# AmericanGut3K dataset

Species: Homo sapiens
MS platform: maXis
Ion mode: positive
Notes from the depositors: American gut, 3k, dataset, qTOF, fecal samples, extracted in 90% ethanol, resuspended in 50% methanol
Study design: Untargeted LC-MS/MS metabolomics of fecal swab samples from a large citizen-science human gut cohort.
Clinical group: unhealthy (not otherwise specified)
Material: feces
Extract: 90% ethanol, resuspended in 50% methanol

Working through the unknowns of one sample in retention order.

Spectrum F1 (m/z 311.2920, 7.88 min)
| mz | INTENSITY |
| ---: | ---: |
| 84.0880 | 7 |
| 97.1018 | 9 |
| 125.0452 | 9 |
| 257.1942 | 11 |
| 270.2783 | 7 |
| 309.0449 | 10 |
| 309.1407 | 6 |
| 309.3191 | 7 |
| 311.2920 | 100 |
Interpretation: Tentative composition C20H39O2+. This scan alone may not settle the call.

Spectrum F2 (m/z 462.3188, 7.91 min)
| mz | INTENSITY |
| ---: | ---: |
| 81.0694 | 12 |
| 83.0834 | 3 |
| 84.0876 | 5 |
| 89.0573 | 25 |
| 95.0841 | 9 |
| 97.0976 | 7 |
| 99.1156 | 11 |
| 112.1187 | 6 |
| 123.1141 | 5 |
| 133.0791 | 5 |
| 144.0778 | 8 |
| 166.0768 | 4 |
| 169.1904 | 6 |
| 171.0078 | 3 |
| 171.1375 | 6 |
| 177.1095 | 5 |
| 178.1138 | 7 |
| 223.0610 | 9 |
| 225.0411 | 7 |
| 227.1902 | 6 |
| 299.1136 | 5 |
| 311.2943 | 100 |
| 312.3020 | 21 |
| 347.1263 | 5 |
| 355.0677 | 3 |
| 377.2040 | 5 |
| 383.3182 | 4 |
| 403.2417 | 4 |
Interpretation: Tentative composition C27H44NO5+. This scan alone may not settle the call. Confidence 0.82.
Chance of each structure for C27H40O5 [M+NH4]+: Nummularogenin, CC1CCC2(OC1)OC1CC3C4CCC5CC(O)C(=O)CC5(C)C4CC(=O)C3(C)C1C2C: 0.10; CC1COC2(OC3CC4C5CCC6CC(O)CCC6(C)C5CC(=O)C4(C)C3C2C)C(=O)C1: 0.07; CC1CCC2(OC1)OC1CC3C4CCC5CC(O)CCC5(C)C4C(=O)C(=O)C3(C)C1C2C: 0.07; CC1CCC2(OC1)OC1CC3C4CCC5=CC(O)C(O)CC5(C)C4CC(=O)C3(C)C1C2C: 0.03; something else: 0.73
Peaks: 311.2943: C20H39O2+; 223.0610: C11H11O5+; 171.1375: C10H19O2+; 99.1156: C7H15+; 81.0694: C6H9+

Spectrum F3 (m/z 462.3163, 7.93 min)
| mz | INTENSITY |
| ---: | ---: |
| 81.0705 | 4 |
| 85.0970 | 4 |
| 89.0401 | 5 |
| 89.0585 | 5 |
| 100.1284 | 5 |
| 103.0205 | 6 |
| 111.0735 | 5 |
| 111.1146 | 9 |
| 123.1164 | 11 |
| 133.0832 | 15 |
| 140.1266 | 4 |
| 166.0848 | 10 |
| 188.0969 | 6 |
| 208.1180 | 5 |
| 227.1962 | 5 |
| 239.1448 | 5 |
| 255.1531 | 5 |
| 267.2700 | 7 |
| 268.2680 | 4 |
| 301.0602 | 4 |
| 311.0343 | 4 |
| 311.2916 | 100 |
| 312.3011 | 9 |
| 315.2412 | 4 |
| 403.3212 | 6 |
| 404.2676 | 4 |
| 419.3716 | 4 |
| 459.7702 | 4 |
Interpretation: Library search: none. Formula: undetermined. Low-mass fragments fit 123.1164 C9H15+, 89.0585 C4H9O2+.

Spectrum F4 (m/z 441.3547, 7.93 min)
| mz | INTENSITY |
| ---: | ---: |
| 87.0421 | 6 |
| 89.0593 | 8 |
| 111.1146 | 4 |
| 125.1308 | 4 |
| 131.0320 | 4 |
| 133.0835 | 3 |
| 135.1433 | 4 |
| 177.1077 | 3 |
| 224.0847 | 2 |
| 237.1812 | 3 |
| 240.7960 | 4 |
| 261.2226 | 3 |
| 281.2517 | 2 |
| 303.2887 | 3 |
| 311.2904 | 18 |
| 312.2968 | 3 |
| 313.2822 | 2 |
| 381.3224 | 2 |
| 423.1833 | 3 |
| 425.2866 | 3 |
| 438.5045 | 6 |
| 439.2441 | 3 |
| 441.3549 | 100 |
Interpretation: Tentative composition C26H49O5+. This scan alone may not settle the call.

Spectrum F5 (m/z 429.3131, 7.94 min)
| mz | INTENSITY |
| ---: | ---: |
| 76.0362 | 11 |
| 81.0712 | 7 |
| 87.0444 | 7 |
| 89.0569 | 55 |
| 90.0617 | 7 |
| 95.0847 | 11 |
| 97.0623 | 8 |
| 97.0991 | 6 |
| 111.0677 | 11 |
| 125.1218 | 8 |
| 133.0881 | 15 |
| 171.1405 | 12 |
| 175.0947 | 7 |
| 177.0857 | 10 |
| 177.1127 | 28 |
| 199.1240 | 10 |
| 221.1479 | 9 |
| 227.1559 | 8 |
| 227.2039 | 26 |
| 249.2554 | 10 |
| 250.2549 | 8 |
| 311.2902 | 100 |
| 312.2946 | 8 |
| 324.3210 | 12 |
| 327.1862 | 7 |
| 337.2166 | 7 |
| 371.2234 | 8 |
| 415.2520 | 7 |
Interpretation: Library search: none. Formula: undetermined. Low-mass fragments fit 95.0847 C7H11+, 87.0444 C4H7O2+.

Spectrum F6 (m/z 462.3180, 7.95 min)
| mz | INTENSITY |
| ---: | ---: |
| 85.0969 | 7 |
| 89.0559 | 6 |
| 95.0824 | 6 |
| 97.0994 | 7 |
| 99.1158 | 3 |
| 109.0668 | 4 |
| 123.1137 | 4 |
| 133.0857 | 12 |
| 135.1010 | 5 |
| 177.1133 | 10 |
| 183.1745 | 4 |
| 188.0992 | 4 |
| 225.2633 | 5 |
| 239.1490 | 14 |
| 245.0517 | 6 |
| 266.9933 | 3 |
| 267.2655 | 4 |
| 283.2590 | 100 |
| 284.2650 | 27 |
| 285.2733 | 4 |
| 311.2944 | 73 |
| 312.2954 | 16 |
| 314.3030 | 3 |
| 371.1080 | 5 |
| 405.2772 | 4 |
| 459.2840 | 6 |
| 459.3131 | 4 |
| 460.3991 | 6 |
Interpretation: Tentative composition C27H44NO5+. This scan alone may not settle the call. Some main peaks are unassigned, so the spectrum may be mixed.

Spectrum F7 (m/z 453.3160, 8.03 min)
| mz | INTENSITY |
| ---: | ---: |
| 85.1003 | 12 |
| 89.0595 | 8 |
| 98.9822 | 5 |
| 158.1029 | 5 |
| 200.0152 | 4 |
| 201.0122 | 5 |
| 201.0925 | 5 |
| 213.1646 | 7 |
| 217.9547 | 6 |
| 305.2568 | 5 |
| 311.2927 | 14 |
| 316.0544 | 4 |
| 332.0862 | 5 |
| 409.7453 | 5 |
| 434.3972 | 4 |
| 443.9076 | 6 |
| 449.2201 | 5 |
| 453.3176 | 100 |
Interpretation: Tentative composition C24H46NaO6+. This scan alone may not settle the call.

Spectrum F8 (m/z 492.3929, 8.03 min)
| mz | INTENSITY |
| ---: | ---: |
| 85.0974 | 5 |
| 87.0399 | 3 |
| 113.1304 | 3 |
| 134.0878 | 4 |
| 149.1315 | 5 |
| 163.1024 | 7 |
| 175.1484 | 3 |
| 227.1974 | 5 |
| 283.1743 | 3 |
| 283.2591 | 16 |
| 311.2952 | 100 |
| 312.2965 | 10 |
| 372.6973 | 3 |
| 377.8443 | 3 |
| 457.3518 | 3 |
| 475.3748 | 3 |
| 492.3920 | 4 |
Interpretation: Tentative composition C26H54NO7+. This ion alone may not settle the call. Confidence 0.54.
Peaks: 492.3920: C26H54NO7+ (precursor); 311.2952: C20H39O2+; 149.1315: C11H17+

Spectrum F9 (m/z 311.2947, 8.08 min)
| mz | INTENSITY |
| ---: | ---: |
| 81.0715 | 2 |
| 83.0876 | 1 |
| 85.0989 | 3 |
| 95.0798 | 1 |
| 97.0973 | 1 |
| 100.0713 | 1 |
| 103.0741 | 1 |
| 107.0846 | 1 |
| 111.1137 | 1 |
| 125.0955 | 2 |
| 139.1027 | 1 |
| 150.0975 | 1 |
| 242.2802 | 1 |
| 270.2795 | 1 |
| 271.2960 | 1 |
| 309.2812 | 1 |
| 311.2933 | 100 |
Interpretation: Ion C20H39O2+, likely [M+H]+ of C20H38O2; structure open.

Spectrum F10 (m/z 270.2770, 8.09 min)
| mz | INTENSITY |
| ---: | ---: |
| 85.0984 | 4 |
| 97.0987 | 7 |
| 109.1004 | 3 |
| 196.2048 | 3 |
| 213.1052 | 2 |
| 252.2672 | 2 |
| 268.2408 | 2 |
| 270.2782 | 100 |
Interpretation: Tentative composition C17H36NO+. This scan alone may not settle the call.

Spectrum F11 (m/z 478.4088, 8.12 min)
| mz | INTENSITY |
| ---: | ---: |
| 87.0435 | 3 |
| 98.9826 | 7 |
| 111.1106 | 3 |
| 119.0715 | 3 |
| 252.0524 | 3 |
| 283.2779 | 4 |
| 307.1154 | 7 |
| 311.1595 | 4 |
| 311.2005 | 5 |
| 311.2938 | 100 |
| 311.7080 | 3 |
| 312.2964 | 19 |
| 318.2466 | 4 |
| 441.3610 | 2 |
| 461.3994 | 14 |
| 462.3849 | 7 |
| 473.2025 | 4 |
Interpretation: The ion is C26H56NO6+. Some main peaks are unassigned, so the spectrum may be mixed.

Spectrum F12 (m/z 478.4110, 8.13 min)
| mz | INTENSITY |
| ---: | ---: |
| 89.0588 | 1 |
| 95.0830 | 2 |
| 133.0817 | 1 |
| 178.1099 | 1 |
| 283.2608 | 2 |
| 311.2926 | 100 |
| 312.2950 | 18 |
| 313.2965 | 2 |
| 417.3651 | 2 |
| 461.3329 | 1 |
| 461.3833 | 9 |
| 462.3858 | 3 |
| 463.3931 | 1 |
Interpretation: The ion is C26H56NO6+. Some main peaks are unassigned, so the spectrum may be mixed.

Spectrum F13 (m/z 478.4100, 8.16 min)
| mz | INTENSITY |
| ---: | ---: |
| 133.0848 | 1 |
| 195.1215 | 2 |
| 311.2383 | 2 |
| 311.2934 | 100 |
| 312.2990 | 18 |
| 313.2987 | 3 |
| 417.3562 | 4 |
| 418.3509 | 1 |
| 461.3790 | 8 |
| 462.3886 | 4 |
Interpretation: The ion is C26H56NO6+. Some main peaks are unassigned, so the spectrum may be mixed.

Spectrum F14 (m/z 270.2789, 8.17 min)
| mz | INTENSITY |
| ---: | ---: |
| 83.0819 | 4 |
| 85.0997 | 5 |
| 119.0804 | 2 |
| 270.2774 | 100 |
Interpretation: The ion is C17H36NO+. This scan alone may not settle the call.

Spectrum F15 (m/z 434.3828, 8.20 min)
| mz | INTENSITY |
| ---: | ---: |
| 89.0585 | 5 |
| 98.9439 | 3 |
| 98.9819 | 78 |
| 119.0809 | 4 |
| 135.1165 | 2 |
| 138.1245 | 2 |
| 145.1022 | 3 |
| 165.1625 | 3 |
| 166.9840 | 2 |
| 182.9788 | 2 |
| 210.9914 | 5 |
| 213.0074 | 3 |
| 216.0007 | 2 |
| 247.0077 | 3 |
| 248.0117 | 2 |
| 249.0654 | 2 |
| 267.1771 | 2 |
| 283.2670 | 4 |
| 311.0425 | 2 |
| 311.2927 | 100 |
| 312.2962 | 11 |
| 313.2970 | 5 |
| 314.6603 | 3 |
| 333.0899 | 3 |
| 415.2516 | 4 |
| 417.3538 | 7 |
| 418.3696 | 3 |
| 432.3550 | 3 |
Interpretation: The ion is C24H52NO5+. Some main peaks are unassigned, so the spectrum may be mixed.
